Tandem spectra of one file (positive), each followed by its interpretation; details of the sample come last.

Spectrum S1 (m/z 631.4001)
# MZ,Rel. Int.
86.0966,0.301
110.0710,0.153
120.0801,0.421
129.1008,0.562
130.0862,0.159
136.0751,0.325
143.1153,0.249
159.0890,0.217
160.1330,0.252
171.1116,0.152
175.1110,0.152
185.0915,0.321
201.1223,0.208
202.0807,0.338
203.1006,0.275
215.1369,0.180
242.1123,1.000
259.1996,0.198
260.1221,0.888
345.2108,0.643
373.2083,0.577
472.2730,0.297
Low-mass fragments fit 160.1330 C8H18NO2+, 130.0862 C6H12NO2+, 86.0966 C5H12N+. RT = 282 s

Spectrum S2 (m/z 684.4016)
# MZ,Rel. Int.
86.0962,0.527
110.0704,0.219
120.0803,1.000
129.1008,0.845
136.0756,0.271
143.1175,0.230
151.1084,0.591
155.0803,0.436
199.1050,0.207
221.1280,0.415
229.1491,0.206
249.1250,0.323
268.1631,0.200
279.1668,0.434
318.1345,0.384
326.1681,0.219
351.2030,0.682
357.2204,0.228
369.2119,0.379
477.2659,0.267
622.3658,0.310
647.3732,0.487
Low-mass fragments fit 136.0756 C8H10NO+, 110.0704 C5H8N3+, 86.0962 C5H12N+. Possible markers: 136.0756 (tyrosine immonium), 110.0704 (histidine immonium), 86.0962 (leucine or isoleucine immonium). RT = 284 s

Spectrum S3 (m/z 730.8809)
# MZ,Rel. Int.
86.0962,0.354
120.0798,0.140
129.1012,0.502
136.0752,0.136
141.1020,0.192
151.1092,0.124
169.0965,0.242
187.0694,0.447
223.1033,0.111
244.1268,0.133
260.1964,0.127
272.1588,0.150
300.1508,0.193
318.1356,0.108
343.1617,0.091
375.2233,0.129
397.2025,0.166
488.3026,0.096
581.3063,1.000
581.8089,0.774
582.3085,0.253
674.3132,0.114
Low-mass fragments fit 86.0962 C5H12N+. Possible markers: 86.0962 (leucine or isoleucine immonium). RT = 284 s

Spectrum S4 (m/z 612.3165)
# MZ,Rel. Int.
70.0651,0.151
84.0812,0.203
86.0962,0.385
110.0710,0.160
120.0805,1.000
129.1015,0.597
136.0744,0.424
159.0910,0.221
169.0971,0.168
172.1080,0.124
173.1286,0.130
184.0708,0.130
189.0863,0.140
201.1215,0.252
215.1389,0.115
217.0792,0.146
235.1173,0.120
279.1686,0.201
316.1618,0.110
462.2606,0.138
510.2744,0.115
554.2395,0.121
Low-mass fragments fit 159.0910 C10H11N2+, 86.0962 C5H12N+, 84.0812 C5H10N+, 70.0651 C4H8N+. Possible markers: 159.0910 (tryptophan immonium), 84.0812 (lysine or pipecolate immonium), 70.0651 (proline immonium). RT = 286 s

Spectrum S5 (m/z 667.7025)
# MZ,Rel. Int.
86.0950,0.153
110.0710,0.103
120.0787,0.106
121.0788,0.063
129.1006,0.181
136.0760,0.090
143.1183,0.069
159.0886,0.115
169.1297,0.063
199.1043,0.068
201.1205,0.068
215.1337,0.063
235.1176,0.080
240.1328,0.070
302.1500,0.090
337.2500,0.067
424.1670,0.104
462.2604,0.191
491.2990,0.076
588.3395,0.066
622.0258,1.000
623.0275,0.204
Low-mass fragments fit 143.1183 C7H15N2O+, 136.0760 C8H10NO+. RT = 286 s

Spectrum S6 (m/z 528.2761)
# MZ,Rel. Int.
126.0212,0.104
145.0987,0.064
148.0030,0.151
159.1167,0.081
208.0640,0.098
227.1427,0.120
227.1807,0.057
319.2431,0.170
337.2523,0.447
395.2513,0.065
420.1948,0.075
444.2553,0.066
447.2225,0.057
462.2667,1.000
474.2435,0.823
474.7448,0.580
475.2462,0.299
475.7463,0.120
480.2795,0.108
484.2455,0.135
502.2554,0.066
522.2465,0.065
Mass differences fit 3 H2O to 474.2435. Low-mass fragments fit 159.1167 C12H15+. RT = 293 s

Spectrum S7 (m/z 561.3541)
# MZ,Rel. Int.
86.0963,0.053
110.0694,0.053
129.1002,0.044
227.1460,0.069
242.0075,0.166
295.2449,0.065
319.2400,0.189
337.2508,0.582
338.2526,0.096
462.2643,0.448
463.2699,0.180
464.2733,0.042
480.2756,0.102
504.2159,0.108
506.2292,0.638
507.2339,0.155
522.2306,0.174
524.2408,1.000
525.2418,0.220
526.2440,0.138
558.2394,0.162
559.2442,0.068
Likely formula C28H49NO7S ([M+NH4]+, ion C28H53N2O7S+). Much of the strong signal is not assigned to this ion. RT = 294 s

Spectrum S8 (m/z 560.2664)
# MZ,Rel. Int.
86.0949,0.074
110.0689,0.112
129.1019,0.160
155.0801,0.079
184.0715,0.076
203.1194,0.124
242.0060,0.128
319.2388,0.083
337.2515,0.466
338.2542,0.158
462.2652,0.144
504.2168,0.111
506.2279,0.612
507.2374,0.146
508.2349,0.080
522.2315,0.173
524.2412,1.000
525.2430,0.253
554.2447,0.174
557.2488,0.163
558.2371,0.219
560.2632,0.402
Unknown. RT = 296 s

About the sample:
Source given for the study: food metagenome
Mass spectrometer: maXis
Material: food and beverage
Extract: ethanol
Method: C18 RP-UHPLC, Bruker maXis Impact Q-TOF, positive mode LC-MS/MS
Study: Global Foodomics dataset 3500
Repository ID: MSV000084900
